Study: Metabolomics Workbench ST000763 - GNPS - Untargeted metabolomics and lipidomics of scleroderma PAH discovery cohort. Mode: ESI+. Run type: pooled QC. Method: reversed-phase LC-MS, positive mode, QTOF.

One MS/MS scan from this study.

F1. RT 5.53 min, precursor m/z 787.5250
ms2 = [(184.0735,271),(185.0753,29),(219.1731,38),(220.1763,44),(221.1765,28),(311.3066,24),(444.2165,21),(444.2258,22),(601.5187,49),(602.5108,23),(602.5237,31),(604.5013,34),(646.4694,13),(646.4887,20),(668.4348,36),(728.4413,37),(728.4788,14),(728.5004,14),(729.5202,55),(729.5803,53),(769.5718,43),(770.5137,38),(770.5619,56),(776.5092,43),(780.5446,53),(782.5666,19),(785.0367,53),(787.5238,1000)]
A weak lead: PS 35:4, C41H72NO10P, [M+NH4]+.
Assigned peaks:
- 184.0735 = C5H15NO4P+
- 219.1731 = C15H23O+
- 311.3066 = C19H39N2O+
- 444.2165 = C21H35NO7P+
- 729.5202 = C39H74N2O8P+ loss of C2H2O2
- 787.5238 = C41H76N2O10P+ (precursor)
